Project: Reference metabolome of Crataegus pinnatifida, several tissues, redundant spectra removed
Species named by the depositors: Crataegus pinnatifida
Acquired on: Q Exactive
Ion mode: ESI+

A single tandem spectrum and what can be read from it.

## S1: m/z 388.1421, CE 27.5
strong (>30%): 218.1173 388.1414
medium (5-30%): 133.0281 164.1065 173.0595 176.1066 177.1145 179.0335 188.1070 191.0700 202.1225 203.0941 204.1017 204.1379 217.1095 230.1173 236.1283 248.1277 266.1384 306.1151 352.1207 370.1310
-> Precursor loses H2O to 370.1310, 2 H2O to 352.1207. Tentative formulas, best first: C17H26NO7S+ (score 0.65, explains 96%); C19H23N3O4P+ (score 0.21, explains 96%). If right, neutral C17H25NO7S, [M+H]+. Under C17H26NO7S+: peaks explained: 370.1310 C17H24NO6S+, 352.1207 C17H22NO5S+, 306.1151 C16H20NO3S+, 266.1384 C14H20NO4+, 248.1277 C14H18NO3+, 236.1283 C13H18NO3+, 230.1173 C14H16NO2+, 218.1173 C13H16NO2+, 204.1379 C13H18NO+, 204.1017 C12H14NO2+, 202.1225 C13H16NO+, 191.0700 C11H11O3+, 188.1070 C12H14NO+, 179.0335 C9H7O4+, 176.1066 C11H14NO+, 173.0595 C11H9O2+, 164.1065 C10H14NO+, 133.0281 C8H5O2+.
